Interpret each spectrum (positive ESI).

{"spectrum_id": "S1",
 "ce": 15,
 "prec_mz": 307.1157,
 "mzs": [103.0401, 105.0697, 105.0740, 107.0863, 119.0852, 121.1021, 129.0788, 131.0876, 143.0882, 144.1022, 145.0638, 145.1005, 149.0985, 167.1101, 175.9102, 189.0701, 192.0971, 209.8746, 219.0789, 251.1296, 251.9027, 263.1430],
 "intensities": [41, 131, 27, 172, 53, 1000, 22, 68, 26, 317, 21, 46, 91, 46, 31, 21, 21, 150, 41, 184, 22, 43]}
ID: Fragment formulas: 121.1021 C9H13+, 107.0863 C8H11+. Best ion formula, uncertain: C14H20NaO6+. Retention time: 5.9 min.

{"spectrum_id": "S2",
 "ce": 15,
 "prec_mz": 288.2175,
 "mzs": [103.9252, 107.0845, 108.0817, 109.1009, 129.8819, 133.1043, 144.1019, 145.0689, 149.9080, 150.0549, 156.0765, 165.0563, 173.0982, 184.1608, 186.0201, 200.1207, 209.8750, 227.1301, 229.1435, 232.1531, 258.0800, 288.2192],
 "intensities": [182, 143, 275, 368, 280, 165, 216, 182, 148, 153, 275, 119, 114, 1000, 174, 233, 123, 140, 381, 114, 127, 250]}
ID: Best ion formula, uncertain: C15H30NO4+. A better scan would help confirm this. Much of the strong signal is not assigned to this ion. Retention time: 6.0 min.

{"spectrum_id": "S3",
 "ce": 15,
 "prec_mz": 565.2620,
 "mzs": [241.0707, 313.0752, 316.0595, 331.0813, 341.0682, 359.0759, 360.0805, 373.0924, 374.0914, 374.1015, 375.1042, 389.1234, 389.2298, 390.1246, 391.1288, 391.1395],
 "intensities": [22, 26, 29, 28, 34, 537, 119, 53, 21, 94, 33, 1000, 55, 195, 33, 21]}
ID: Best ion formula, uncertain: C27H42NaO11+. A better scan would help confirm this. Retention time: 6.1 min.

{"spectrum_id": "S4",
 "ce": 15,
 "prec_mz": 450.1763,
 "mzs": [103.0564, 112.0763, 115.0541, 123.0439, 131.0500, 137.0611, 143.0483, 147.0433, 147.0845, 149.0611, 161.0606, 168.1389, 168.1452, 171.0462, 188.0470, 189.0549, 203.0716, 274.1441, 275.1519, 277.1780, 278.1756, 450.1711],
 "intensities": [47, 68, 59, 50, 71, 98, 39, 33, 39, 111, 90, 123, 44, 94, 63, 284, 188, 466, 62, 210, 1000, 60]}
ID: Best ion formula, uncertain: C22H28NO9+. A better scan would help confirm this. Retention time: 6.1 min.

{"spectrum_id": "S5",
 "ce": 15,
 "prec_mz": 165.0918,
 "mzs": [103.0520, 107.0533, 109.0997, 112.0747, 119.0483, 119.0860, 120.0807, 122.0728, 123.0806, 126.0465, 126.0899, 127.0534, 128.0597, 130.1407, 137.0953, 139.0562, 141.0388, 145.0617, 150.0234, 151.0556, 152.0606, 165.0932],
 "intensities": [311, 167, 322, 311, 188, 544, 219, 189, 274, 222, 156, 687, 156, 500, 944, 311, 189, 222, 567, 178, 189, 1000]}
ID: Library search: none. No confident formula. Precursor loses C2H2O to 123.0806, CH2O2 to 119.0860. By mass alone: 119.0860 C9H11+. Retention time: 6.1 min.

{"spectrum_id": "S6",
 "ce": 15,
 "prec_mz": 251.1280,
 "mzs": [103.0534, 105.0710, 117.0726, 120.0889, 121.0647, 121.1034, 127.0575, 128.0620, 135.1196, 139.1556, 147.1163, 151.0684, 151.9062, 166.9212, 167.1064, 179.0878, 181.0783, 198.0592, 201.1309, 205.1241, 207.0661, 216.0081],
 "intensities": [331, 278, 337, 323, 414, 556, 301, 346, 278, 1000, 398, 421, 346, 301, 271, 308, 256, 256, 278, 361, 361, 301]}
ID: Assigned ions: 147.1163 C11H15+, 121.0647 C8H9O+. Best ion formula, uncertain: C14H19O4+. Much of the strong signal is not assigned to this ion. Retention time: 6.1 min.

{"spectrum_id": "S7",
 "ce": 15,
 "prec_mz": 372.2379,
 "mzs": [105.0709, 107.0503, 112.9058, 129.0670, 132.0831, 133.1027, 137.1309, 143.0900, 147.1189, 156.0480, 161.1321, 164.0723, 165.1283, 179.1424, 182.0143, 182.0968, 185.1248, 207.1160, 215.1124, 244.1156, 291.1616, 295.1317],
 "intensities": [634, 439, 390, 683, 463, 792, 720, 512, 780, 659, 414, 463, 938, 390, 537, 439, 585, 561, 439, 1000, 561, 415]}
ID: Composition C19H34NO6+; not identified further. A better scan would help confirm this. Much of the strong signal is not assigned to this ion. Retention time: 6.1 min.

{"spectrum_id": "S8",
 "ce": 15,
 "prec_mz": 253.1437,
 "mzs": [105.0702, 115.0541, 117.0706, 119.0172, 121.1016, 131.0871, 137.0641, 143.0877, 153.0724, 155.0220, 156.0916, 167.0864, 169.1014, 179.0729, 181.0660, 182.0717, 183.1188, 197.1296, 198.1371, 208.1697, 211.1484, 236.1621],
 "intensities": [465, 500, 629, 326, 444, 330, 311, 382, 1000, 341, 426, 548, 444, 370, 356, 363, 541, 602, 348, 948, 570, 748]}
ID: Best ion formula, uncertain: C14H21O4+. A better scan would help confirm this. Much of the strong signal is not assigned to this ion. Retention time: 6.2 min.

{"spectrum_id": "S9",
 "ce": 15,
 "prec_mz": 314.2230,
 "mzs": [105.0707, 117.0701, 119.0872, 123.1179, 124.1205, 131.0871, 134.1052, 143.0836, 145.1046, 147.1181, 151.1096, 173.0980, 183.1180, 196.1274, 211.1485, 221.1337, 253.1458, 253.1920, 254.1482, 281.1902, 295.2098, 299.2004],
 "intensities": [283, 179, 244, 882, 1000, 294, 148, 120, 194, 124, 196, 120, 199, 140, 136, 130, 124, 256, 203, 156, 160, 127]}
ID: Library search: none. No confident formula. By mass alone: 147.1181 C11H15+, 123.1179 C9H15+, 117.0701 C9H9+, 105.0707 C8H9+. Retention time: 6.2 min.

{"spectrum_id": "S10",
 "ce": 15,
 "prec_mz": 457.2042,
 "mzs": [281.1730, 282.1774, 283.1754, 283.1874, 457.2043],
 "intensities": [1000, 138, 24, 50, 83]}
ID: Likely metal adduct ion. Retention time: 6.3 min.

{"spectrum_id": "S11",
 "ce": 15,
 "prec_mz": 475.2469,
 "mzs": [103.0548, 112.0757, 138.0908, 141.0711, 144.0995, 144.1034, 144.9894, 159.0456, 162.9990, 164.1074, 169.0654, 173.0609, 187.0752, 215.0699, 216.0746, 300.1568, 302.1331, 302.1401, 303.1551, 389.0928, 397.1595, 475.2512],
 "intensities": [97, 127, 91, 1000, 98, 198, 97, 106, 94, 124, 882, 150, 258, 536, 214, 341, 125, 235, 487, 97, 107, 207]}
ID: C22H39N2O7S+; most likely C22H38N2O7S as [M+H]+. No structure assigned. A better scan would help confirm this. Retention time: 6.3 min.
Candidates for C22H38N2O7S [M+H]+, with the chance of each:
  CCCCCC=CC(CC(=O)OC(CC(=O)[O-])C[N+](C)(C)C)SCC(NC(C)=O)C(=O)O (in silico), p=0.12
  something else, p=0.88

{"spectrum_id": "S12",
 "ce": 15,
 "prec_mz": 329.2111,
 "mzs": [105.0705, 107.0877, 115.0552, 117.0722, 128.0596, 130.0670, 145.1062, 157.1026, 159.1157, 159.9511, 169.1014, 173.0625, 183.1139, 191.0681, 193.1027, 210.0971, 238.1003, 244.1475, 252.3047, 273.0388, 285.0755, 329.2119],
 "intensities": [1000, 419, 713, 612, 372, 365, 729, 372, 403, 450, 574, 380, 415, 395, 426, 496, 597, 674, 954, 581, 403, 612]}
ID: Main product ions: 115.0552 C9H7+, 105.0705 C8H9+. Best ion formula, uncertain: C21H29O3+. Much of the strong signal is not assigned to this ion. Retention time: 6.4 min.

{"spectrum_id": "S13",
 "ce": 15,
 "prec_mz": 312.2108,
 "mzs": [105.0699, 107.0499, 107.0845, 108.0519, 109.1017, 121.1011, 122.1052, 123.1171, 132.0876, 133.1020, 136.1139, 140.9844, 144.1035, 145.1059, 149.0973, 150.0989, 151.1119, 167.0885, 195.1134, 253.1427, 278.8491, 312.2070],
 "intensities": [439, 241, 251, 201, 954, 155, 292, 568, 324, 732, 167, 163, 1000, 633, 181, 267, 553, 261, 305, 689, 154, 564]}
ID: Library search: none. No confident formula. By mass alone: 149.0973 C10H13O+, 133.1020 C10H13+, 123.1171 C9H15+, 109.1017 C8H13+, 105.0699 C8H9+. Retention time: 6.4 min.

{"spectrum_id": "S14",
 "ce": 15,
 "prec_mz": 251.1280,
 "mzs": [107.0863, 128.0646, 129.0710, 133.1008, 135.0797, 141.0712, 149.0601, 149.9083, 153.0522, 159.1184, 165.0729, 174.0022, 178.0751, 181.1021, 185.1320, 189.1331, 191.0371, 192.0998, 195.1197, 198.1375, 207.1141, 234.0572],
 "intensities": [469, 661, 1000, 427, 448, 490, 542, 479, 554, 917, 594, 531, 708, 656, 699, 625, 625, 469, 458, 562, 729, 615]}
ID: Assigned ions: 159.1184 C12H15+, 149.0601 C9H9O2+, 141.0712 C11H9+, 129.0710 C10H9+. Best ion formula, uncertain: C14H19O4+. Much of the strong signal is not assigned to this ion. Retention time: 6.5 min.

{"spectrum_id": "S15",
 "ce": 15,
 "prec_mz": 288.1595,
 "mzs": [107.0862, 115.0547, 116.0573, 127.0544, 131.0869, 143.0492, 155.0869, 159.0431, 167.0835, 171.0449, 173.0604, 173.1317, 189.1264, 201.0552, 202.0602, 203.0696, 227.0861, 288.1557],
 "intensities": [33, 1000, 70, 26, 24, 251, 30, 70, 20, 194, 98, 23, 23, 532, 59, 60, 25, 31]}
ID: Composition C17H22NO3+; not identified further. A better scan would help confirm this. Retention time: 6.5 min.

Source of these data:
Mass spectrometer: Waters SYNAPT G2-S
